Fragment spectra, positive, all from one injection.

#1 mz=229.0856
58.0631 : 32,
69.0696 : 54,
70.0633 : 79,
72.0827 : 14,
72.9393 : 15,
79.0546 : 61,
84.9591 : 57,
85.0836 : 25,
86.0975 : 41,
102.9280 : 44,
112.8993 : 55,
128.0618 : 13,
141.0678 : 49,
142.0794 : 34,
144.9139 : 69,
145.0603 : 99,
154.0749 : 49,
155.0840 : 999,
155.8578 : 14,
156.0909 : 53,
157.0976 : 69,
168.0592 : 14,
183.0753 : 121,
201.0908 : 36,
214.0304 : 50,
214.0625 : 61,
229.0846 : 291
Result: Likely formula C14H12O3 ([M+H]+, ion C14H13O3+).

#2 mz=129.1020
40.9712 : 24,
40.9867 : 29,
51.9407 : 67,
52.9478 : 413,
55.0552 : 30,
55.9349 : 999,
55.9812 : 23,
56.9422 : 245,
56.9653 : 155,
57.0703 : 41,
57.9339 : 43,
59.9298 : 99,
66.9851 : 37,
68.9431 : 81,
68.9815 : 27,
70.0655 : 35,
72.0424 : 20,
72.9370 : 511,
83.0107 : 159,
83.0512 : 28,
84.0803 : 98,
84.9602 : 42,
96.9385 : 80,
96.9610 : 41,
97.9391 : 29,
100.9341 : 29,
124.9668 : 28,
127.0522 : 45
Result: Likely formula C6H12N2O ([M+H]+, ion C6H13N2O+). Some main peaks are unassigned, so the spectrum may be mixed.

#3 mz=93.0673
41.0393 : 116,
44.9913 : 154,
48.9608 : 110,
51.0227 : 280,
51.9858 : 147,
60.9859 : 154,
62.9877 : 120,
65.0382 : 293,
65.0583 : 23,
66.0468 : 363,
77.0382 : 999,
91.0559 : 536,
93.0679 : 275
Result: Low-mass fragments fit 41.0393 C3H5+.

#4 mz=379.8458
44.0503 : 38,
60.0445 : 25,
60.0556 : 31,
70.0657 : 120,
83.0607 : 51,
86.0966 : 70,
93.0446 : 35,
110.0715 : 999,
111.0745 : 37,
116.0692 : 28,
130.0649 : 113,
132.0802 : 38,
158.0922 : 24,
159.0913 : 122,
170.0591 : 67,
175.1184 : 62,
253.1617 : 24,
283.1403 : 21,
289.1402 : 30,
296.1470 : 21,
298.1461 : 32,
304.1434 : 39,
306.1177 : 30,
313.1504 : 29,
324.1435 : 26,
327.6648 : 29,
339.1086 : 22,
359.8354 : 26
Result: Low-mass fragments fit 159.0913 C10H11N2+, 130.0649 C9H8N+, 86.0966 C5H12N+, 83.0607 C4H7N2+, 70.0657 C4H8N+.

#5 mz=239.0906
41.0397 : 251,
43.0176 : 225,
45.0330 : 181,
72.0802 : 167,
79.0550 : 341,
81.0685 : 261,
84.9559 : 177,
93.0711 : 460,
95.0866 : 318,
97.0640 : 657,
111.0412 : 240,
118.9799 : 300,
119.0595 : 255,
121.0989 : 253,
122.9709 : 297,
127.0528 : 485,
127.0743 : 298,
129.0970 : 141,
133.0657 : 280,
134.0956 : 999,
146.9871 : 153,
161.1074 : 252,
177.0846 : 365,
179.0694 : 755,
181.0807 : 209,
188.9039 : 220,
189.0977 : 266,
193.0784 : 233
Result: Best ion formula, uncertain: C12H15O5+. This spectrum alone may not be enough to confirm it.

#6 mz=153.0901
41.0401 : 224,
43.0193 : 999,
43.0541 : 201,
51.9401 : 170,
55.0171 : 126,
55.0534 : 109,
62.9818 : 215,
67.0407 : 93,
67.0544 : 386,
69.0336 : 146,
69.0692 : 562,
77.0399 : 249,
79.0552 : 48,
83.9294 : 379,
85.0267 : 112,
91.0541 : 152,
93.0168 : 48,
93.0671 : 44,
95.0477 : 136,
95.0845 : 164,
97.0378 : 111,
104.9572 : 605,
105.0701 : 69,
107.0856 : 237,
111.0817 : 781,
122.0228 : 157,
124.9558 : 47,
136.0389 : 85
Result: Best ion formula, uncertain: C9H13O2+. This spectrum alone may not be enough to confirm it.

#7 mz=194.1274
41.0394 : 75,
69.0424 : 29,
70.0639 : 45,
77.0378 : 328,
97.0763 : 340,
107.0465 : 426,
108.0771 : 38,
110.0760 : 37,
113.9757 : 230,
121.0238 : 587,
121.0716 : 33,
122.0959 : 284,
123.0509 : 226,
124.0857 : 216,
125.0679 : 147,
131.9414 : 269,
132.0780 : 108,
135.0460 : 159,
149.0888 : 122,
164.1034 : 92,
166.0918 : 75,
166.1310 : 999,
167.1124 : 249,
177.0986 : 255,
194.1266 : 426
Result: Low-mass fragments fit 122.0959 C8H12N+, 97.0763 C5H9N2+, 41.0394 C3H5+. Ranked ion formulas (unconfirmed): C8H17N3NaO+, score 0.10.

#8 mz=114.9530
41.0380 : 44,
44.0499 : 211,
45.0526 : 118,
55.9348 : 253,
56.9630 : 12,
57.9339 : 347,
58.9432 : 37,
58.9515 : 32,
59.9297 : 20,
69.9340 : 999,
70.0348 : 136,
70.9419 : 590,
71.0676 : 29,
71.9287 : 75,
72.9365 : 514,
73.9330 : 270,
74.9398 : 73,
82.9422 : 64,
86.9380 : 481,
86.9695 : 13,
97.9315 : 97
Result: Reads as inorganic or metal-containing ion. Estimated probability 0.80.

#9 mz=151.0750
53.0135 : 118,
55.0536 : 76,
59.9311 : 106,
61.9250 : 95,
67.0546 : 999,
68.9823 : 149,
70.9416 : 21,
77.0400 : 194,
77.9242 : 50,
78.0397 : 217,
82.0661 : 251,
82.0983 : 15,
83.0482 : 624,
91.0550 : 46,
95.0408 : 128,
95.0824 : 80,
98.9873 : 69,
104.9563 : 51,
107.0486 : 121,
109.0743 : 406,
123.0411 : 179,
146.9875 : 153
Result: The ion is C9H11O2+.

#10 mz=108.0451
41.0377 : 39,
43.0170 : 40,
51.0220 : 42 C4H3+ (C2H3NO lost),
53.0385 : 577 C4H5+ (C2HNO lost),
53.0664 : 22,
53.9390 : 54,
66.0421 : 105,
67.0540 : 164,
68.0495 : 185,
77.0387 : 170,
78.0421 : 189,
80.0495 : 999 C5H6N+ (CO lost),
80.0849 : 30,
81.0305 : 69,
81.0518 : 73,
92.0578 : 93,
93.0548 : 61
Result: Likely formula C6H5NO ([M+H]+, ion C6H6NO+). Likely class: Pyridines and derivatives. Estimated probability 0.71.
Structure candidates for C6H5NO [M+H]+, most likely first: 0.39 Pyridine-3-carbaldehyde, O=Cc1cccnc1 | 0.03 Nitrosobenzene, O=Nc1ccccc1 | 0.58 none of these

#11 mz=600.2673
112.1078 : 163,
120.0804 : 530 C8H10N+,
191.1004 : 386,
197.0870 : 130 C4H13N4O5+,
203.1003 : 137,
217.0951 : 133,
217.1290 : 146 C8H17N4O3+,
242.1455 : 200 C6H20N5O5+,
267.1464 : 999,
268.1510 : 191,
288.1189 : 230 C11H18N3O6+,
295.1401 : 460,
306.1181 : 291,
318.1360 : 205,
346.1302 : 153,
364.1506 : 200 C17H22N3O6+,
376.1887 : 203,
391.1582 : 142,
410.1685 : 354,
454.3008 : 189,
475.5477 : 233,
489.2627 : 167,
506.6038 : 346,
511.2135 : 273,
512.2173 : 157 C27H32N2O8+•,
536.1609 : 259,
582.2585 : 239 C29H36N5O8+ (H2O lost),
585.9485 : 290
Result: Best ion formula, uncertain: C29H38N5O9+. Estimated probability 0.59.

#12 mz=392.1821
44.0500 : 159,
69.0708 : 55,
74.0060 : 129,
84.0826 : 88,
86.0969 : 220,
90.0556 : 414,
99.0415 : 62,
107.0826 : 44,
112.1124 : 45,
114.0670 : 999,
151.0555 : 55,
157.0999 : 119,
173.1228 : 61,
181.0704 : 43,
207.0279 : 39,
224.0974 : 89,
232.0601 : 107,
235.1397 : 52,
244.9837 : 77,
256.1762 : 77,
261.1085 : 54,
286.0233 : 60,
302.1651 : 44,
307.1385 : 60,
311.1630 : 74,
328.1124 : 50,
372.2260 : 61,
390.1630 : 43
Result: Low-mass fragments fit 90.0556 C3H8NO2+, 86.0969 C5H12N+, 69.0708 C5H9+, 44.0500 C2H6N+.

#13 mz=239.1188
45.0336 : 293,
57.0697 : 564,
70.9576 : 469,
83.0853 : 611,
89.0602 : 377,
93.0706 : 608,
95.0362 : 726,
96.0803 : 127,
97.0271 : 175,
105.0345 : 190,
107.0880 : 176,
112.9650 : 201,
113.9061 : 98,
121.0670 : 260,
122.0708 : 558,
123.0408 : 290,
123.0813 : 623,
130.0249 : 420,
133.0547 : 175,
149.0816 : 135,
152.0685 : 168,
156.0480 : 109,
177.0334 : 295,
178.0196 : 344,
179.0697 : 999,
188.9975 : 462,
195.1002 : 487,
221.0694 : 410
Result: Low-mass fragments fit 123.0813 C8H11O+, 96.0803 C6H10N+, 93.0706 C7H9+, 83.0853 C6H11+, 57.0697 C4H9+, 45.0336 C2H5O+.

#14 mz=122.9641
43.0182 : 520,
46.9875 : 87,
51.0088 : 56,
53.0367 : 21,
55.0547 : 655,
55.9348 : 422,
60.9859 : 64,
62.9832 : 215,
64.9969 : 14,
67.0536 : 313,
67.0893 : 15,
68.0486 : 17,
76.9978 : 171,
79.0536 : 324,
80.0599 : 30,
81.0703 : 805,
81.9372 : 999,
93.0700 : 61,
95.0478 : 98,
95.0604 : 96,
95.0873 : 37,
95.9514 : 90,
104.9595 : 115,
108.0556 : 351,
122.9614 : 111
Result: Reads as iron adduct ion (FeC3H3N2+). Estimated probability 0.94.

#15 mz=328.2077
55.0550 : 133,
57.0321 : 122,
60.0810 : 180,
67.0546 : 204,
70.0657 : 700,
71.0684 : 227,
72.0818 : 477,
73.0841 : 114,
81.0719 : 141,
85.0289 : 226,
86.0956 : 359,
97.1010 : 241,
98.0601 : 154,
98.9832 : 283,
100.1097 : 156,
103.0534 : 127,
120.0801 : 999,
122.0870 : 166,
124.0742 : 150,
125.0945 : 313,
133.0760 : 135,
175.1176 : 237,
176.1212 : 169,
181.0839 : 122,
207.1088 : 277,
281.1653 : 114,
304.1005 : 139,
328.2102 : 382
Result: Low-mass fragments fit 120.0801 C8H10N+, 97.1010 C7H13+, 86.0956 C5H12N+, 85.0289 C4H5O2+, 72.0818 C4H10N+, 70.0657 C4H8N+, 67.0546 C5H7+, 60.0810 C3H10N+, 55.0550 C4H7+.

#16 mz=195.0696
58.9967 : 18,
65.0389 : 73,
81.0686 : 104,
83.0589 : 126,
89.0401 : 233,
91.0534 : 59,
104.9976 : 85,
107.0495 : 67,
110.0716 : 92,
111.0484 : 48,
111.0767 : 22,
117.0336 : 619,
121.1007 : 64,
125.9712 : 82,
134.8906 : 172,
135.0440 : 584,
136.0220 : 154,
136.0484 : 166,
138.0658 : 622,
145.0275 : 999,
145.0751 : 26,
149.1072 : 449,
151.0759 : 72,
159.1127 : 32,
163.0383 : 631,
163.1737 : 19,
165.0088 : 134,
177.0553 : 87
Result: Low-mass fragments fit 121.1007 C9H13+, 65.0389 C5H5+.

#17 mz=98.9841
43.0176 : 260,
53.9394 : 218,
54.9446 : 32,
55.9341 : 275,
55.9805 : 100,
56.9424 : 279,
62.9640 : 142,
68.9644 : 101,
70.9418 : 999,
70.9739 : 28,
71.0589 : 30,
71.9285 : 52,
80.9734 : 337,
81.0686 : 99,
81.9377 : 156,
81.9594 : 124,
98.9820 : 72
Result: Reads as inorganic or metal-containing ion. Estimated probability 0.80.

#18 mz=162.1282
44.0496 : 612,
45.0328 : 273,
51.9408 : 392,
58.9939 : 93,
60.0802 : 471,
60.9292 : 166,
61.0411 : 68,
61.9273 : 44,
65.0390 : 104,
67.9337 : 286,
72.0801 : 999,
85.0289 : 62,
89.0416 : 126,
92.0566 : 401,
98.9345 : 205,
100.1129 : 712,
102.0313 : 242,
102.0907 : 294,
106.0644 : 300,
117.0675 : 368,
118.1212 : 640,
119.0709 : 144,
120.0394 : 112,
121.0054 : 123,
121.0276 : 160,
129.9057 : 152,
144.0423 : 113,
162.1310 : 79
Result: Best ion formula, uncertain: C11H16N+. Some main peaks are unassigned, so the spectrum may be mixed.

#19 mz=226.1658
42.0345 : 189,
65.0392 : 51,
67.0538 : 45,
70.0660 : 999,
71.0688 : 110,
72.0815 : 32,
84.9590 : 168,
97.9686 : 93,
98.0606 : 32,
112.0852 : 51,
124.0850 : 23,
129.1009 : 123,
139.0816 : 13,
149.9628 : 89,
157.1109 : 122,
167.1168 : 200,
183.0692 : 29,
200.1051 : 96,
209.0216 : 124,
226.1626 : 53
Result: Not annotated.

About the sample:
Species: Homo sapiens
Instrument: 6545 Q-TOF LC/MS
Dataset: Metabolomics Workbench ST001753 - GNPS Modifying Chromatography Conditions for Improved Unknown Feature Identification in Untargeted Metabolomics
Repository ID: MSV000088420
